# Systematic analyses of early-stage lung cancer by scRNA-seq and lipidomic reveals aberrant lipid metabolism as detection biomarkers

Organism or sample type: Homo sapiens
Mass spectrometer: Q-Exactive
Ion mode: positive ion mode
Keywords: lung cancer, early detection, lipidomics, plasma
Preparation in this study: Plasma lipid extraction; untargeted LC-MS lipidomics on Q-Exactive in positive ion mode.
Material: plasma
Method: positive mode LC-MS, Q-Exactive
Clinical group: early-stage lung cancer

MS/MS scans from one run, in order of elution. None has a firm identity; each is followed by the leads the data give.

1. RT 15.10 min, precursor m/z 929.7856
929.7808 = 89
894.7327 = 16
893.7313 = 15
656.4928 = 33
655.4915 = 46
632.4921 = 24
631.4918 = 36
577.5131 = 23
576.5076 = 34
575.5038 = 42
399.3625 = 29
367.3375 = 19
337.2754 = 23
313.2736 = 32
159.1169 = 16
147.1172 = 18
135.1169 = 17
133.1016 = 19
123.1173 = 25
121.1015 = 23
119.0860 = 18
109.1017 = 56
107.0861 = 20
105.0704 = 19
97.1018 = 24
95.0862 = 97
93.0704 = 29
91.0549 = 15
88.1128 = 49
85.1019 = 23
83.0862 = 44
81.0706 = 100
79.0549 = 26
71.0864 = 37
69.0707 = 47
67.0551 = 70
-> Fragments with one fitting formula: 147.1172 C11H15+, 133.1016 C10H13+, 123.1173 C9H15+, 121.1015 C9H13+, 119.0860 C9H11+, 109.1017 C8H13+, 107.0861 C8H11+, 105.0704 C8H9+, 97.1018 C7H13+, 95.0862 C7H11+, 93.0704 C7H9+, 91.0549 C7H7+, 88.1128 C5H14N+, 85.1019 C6H13+, 83.0862 C6H11+, 81.0706 C6H9+, 79.0549 C6H7+, 71.0864 C5H11+, 69.0707 C5H9+, 67.0551 C5H7+. Possible markers: 91.0549 (benzyl or tropylium).

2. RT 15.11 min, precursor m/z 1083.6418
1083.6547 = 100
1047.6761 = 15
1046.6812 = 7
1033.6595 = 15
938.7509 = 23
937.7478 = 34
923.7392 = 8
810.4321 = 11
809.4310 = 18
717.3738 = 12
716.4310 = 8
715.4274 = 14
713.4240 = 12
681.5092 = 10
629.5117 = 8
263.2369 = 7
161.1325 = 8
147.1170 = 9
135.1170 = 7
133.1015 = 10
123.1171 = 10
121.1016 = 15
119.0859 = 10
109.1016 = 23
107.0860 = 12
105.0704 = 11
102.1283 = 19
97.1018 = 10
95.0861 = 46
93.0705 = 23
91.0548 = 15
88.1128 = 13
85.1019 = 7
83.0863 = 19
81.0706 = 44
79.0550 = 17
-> Precursor loses HCl to 1047.6761. Fragments with one fitting formula: 133.1015 C10H13+, 123.1171 C9H15+, 121.1016 C9H13+, 119.0859 C9H11+, 109.1016 C8H13+, 107.0860 C8H11+, 105.0704 C8H9+, 102.1283 C6H16N+, 97.1018 C7H13+, 95.0861 C7H11+, 93.0705 C7H9+, 91.0548 C7H7+, 88.1128 C5H14N+, 85.1019 C6H13+, 83.0863 C6H11+, 81.0706 C6H9+, 79.0550 C6H7+. Possible markers: 91.0548 (benzyl or tropylium).

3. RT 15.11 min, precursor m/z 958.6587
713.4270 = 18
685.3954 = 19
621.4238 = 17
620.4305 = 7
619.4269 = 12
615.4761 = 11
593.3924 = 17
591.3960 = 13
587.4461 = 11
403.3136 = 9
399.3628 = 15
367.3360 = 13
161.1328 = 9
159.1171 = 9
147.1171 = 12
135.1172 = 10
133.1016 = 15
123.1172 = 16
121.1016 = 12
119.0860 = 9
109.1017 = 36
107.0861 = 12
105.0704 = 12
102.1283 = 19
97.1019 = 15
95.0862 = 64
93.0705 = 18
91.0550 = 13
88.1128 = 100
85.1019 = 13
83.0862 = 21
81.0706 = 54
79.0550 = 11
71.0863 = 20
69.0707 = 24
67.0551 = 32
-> Fragments with one fitting formula: 135.1172 C10H15+, 133.1016 C10H13+, 123.1172 C9H15+, 121.1016 C9H13+, 119.0860 C9H11+, 109.1017 C8H13+, 107.0861 C8H11+, 105.0704 C8H9+, 102.1283 C6H16N+, 97.1019 C7H13+, 95.0862 C7H11+, 93.0705 C7H9+, 91.0550 C7H7+, 88.1128 C5H14N+, 85.1019 C6H13+, 83.0862 C6H11+, 81.0706 C6H9+, 79.0550 C6H7+, 71.0863 C5H11+, 69.0707 C5H9+, 67.0551 C5H7+.

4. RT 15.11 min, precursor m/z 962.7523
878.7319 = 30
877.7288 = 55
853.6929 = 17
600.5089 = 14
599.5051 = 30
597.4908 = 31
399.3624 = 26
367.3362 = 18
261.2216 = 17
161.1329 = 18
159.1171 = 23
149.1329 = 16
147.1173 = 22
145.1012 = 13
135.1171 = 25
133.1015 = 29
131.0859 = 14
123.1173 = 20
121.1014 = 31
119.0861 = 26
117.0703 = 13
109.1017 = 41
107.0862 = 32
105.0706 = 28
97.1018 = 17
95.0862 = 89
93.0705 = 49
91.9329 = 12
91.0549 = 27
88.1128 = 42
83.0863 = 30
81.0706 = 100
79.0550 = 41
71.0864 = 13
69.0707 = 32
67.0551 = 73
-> Fragments with one fitting formula: 161.1329 C12H17+, 149.1329 C11H17+, 147.1173 C11H15+, 135.1171 C10H15+, 133.1015 C10H13+, 131.0859 C10H11+, 123.1173 C9H15+, 121.1014 C9H13+, 119.0861 C9H11+, 117.0703 C9H9+, 109.1017 C8H13+, 107.0862 C8H11+, 105.0706 C8H9+, 97.1018 C7H13+, 95.0862 C7H11+, 93.0705 C7H9+, 91.0549 C7H7+, 88.1128 C5H14N+, 83.0863 C6H11+, 81.0706 C6H9+, 79.0550 C6H7+, 71.0864 C5H11+, 69.0707 C5H9+, 67.0551 C5H7+. Possible markers: 91.0549 (benzyl or tropylium).

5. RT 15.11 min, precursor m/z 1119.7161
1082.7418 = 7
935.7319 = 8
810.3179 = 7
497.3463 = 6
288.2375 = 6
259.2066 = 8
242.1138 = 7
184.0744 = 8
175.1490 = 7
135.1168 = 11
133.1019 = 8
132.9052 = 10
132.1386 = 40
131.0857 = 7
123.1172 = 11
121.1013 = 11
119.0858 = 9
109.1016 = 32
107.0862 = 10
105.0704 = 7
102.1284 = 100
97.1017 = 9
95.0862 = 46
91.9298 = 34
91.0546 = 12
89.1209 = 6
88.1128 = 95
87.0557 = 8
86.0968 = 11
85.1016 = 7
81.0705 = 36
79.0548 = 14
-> Fragments with one fitting formula: 133.1019 C10H13+, 132.1386 C7H18NO+, 123.1172 C9H15+, 119.0858 C9H11+, 109.1016 C8H13+, 107.0862 C8H11+, 105.0704 C8H9+, 102.1284 C6H16N+, 97.1017 C7H13+, 95.0862 C7H11+, 91.0546 C7H7+, 88.1128 C5H14N+, 87.0557 C3H7N2O+, 86.0968 C5H12N+, 85.1016 C6H13+, 81.0705 C6H9+, 79.0548 C6H7+.

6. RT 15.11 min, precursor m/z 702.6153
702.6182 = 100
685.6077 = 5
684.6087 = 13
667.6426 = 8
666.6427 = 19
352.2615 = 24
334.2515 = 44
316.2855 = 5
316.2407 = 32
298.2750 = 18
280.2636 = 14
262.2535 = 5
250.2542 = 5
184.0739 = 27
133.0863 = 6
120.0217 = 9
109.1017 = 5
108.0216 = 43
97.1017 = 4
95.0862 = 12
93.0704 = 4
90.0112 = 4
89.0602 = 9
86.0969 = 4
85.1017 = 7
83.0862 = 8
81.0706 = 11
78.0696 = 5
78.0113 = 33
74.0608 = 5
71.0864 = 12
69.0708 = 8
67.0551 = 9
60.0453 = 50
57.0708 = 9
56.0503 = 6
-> Precursor loses H2O to 684.6087, HCl to 666.6427. Fragments with one fitting formula: 109.1017 C8H13+, 97.1017 C7H13+, 95.0862 C7H11+, 93.0704 C7H9+, 89.0602 C4H9O2+, 86.0969 C5H12N+, 85.1017 C6H13+, 83.0862 C6H11+, 81.0706 C6H9+, 74.0608 C3H8NO+, 71.0864 C5H11+, 69.0708 C5H9+, 67.0551 C5H7+, 60.0453 C2H6NO+, 57.0708 C4H9+, 56.0503 C3H6N+. Possible markers: 89.0602 (polyethylene glycol unit).

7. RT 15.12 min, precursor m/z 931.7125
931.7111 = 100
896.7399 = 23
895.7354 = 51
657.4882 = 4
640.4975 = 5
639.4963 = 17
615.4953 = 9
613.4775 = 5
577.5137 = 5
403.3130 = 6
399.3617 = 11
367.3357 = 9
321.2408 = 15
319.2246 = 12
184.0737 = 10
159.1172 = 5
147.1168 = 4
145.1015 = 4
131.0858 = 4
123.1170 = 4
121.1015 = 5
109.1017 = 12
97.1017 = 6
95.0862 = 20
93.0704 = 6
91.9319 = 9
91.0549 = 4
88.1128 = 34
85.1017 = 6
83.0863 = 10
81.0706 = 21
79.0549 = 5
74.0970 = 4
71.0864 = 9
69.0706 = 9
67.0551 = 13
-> Precursor loses HCl to 895.7354. Fragments with one fitting formula: 145.1015 C11H13+, 131.0858 C10H11+, 121.1015 C9H13+, 109.1017 C8H13+, 97.1017 C7H13+, 95.0862 C7H11+, 93.0704 C7H9+, 91.0549 C7H7+, 88.1128 C5H14N+, 85.1017 C6H13+, 83.0863 C6H11+, 81.0706 C6H9+, 79.0549 C6H7+, 74.0970 C4H12N+, 71.0864 C5H11+, 69.0706 C5H9+, 67.0551 C5H7+.

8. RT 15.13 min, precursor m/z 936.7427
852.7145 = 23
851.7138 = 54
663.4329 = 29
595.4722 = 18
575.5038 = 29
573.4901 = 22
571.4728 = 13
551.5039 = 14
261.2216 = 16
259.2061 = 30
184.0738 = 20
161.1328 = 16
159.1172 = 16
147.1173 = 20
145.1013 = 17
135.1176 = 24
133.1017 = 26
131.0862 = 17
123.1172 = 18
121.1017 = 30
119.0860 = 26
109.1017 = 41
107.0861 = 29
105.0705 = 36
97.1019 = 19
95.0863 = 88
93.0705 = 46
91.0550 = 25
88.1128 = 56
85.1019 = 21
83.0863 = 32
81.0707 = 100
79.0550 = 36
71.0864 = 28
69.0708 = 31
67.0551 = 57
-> Fragments with one fitting formula: 159.1172 C12H15+, 147.1173 C11H15+, 135.1176 C10H15+, 133.1017 C10H13+, 131.0862 C10H11+, 123.1172 C9H15+, 121.1017 C9H13+, 119.0860 C9H11+, 109.1017 C8H13+, 107.0861 C8H11+, 105.0705 C8H9+, 97.1019 C7H13+, 95.0863 C7H11+, 93.0705 C7H9+, 91.0550 C7H7+, 88.1128 C5H14N+, 85.1019 C6H13+, 83.0863 C6H11+, 81.0707 C6H9+, 79.0550 C6H7+, 71.0864 C5H11+, 69.0708 C5H9+, 67.0551 C5H7+. Possible markers: 91.0550 (benzyl or tropylium).

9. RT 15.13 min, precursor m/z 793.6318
793.6332 = 100 <C49H86NaO6+ (precursor)>
755.5658 = 6
513.3960 = 7
491.4108 = 9
403.3134 = 6
399.3608 = 12
386.3512 = 10
385.3451 = 9 <C25H46NaO+>
368.3400 = 6
367.3359 = 21
321.2407 = 9 <C18H34NaO3+>
184.0737 = 15
159.1176 = 7 <C12H15+>
155.1435 = 6 <C10H19O+>
133.1015 = 6 <C10H13+>
132.1391 = 10
123.1172 = 9 <C9H15+>
121.1015 = 5 <C9H13+>
109.1018 = 12 <C8H13+>
107.0863 = 7 <C8H11+>
105.0702 = 7 <C8H9+>
102.1282 = 10
95.0862 = 27 <C7H11+>
93.0706 = 9 <C7H9+>
91.9292 = 10
88.1129 = 12
85.1019 = 7 <C6H13+>
83.0862 = 7 <C6H11+>
81.0707 = 27 <C6H9+>
79.0550 = 5 <C6H7+>
74.0972 = 27
71.0863 = 10 <C5H11+>
69.0707 = 10 <C5H9+>
67.0551 = 16 <C5H7+>
59.0613 = 77
57.0706 = 6 <C4H9+>
-> Tentative composition C49H86NaO6+. Estimated probability 0.52.

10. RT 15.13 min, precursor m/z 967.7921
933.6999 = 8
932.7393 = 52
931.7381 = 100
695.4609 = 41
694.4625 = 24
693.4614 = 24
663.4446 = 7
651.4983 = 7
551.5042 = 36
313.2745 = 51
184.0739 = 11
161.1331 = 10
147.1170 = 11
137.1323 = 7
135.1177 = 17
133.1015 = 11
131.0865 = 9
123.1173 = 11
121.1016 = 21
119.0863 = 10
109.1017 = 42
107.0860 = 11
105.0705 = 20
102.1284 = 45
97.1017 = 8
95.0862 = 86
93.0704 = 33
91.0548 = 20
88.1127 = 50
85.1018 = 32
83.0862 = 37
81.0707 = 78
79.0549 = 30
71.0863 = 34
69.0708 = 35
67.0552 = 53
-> Fragments with one fitting formula: 161.1331 C12H17+, 135.1177 C10H15+, 133.1015 C10H13+, 131.0865 C10H11+, 123.1173 C9H15+, 121.1016 C9H13+, 119.0863 C9H11+, 109.1017 C8H13+, 107.0860 C8H11+, 105.0705 C8H9+, 102.1284 C6H16N+, 97.1017 C7H13+, 95.0862 C7H11+, 93.0704 C7H9+, 91.0548 C7H7+, 88.1127 C5H14N+, 85.1018 C6H13+, 83.0862 C6H11+, 81.0707 C6H9+, 79.0549 C6H7+, 71.0863 C5H11+, 69.0708 C5H9+, 67.0552 C5H7+. Possible markers: 91.0548 (benzyl or tropylium).

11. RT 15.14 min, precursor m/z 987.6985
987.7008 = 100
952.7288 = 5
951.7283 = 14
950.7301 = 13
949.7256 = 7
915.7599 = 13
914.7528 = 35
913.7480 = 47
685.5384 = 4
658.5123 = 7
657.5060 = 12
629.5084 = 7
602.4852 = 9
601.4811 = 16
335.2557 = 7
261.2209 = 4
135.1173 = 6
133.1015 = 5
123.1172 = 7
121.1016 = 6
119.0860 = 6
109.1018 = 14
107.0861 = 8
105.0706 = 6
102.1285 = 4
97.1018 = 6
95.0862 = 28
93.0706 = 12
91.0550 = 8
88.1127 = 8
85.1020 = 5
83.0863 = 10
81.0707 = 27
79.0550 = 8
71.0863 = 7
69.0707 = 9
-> Precursor loses HCl to 951.7283. Fragments with one fitting formula: 135.1173 C10H15+, 133.1015 C10H13+, 123.1172 C9H15+, 121.1016 C9H13+, 119.0860 C9H11+, 109.1018 C8H13+, 107.0861 C8H11+, 105.0706 C8H9+, 102.1285 C6H16N+, 97.1018 C7H13+, 95.0862 C7H11+, 93.0706 C7H9+, 91.0550 C7H7+, 88.1127 C5H14N+, 85.1020 C6H13+, 83.0863 C6H11+, 81.0707 C6H9+, 79.0550 C6H7+, 71.0863 C5H11+, 69.0707 C5H9+. Possible markers: 91.0550 (benzyl or tropylium).

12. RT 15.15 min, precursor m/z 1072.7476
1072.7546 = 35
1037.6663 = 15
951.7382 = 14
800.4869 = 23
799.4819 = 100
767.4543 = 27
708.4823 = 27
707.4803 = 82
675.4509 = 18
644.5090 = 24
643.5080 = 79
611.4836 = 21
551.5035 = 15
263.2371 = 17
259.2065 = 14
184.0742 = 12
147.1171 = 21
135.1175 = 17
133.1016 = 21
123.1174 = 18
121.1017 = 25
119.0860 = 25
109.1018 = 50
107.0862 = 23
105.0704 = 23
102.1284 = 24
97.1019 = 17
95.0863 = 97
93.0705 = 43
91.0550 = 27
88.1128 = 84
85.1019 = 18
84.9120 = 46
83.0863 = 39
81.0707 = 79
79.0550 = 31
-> Fragments with one fitting formula: 147.1171 C11H15+, 135.1175 C10H15+, 133.1016 C10H13+, 123.1174 C9H15+, 121.1017 C9H13+, 119.0860 C9H11+, 109.1018 C8H13+, 107.0862 C8H11+, 105.0704 C8H9+, 102.1284 C6H16N+, 97.1019 C7H13+, 95.0863 C7H11+, 93.0705 C7H9+, 91.0550 C7H7+, 88.1128 C5H14N+, 85.1019 C6H13+, 83.0863 C6H11+, 81.0707 C6H9+, 79.0550 C6H7+. Possible markers: 91.0550 (benzyl or tropylium).

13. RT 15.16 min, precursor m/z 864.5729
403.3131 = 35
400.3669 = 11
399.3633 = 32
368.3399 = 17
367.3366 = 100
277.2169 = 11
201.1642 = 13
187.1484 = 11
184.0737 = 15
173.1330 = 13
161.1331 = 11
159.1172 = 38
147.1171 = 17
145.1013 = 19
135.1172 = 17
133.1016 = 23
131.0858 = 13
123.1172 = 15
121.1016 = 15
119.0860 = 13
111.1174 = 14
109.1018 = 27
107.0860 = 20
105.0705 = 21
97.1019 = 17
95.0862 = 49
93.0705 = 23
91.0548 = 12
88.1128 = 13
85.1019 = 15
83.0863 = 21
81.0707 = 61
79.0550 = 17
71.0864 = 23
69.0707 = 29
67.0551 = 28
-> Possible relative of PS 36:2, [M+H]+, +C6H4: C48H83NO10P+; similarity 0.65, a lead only. Fragments with one fitting formula: 161.1331 C12H17+, 135.1172 C10H15+, 133.1016 C10H13+, 131.0858 C10H11+, 123.1172 C9H15+, 121.1016 C9H13+, 119.0860 C9H11+, 111.1174 C8H15+, 109.1018 C8H13+, 107.0860 C8H11+, 105.0705 C8H9+, 97.1019 C7H13+, 95.0862 C7H11+, 93.0705 C7H9+, 91.0548 C7H7+, 88.1128 C5H14N+, 85.1019 C6H13+, 83.0863 C6H11+, 81.0707 C6H9+, 79.0550 C6H7+, 71.0864 C5H11+, 69.0707 C5H9+, 67.0551 C5H7+.

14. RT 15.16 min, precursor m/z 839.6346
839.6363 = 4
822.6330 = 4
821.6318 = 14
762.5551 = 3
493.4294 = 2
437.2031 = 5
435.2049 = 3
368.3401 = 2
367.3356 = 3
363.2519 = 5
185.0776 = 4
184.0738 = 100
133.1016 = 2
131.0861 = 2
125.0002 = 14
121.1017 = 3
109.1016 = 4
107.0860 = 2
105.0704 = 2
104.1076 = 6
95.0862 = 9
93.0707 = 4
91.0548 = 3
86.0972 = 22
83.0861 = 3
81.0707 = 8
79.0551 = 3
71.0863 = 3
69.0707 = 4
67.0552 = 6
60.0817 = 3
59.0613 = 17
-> Precursor loses H2O to 821.6318. Fragments with one fitting formula: 104.1076 C5H14NO+, 95.0862 C7H11+, 86.0972 C5H12N+, 81.0707 C6H9+, 67.0552 C5H7+, 59.0613 C2H7N2+.

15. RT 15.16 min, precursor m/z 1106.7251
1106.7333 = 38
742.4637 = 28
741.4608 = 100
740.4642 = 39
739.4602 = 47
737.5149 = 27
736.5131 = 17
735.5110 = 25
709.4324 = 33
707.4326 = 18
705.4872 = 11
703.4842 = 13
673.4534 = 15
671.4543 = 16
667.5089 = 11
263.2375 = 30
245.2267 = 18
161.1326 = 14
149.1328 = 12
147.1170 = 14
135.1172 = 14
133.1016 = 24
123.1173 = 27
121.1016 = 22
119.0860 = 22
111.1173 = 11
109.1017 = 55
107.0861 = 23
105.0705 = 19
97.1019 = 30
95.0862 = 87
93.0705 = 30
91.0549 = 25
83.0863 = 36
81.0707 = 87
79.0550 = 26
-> Fragments with one fitting formula: 149.1328 C11H17+, 135.1172 C10H15+, 133.1016 C10H13+, 123.1173 C9H15+, 121.1016 C9H13+, 119.0860 C9H11+, 111.1173 C8H15+, 109.1017 C8H13+, 107.0861 C8H11+, 105.0705 C8H9+, 97.1019 C7H13+, 95.0862 C7H11+, 93.0705 C7H9+, 91.0549 C7H7+, 83.0863 C6H11+, 81.0707 C6H9+, 79.0550 C6H7+. Possible markers: 91.0549 (benzyl or tropylium).

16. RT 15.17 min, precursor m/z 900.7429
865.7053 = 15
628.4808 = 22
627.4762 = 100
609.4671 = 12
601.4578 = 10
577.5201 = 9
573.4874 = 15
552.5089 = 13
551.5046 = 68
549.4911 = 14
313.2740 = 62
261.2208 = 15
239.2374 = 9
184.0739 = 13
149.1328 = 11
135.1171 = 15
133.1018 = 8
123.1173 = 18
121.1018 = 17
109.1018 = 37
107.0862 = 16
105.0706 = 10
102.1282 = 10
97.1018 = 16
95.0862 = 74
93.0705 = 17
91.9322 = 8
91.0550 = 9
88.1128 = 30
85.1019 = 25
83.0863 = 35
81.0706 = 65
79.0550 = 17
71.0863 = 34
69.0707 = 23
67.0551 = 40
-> Precursor loses H2O + NH3 to 865.7053. Fragments with one fitting formula: 135.1171 C10H15+, 133.1018 C10H13+, 123.1173 C9H15+, 121.1018 C9H13+, 109.1018 C8H13+, 107.0862 C8H11+, 105.0706 C8H9+, 102.1282 C6H16N+, 97.1018 C7H13+, 95.0862 C7H11+, 93.0705 C7H9+, 91.0550 C7H7+, 88.1128 C5H14N+, 85.1019 C6H13+, 83.0863 C6H11+, 81.0706 C6H9+, 79.0550 C6H7+, 71.0863 C5H11+, 69.0707 C5H9+, 67.0551 C5H7+.
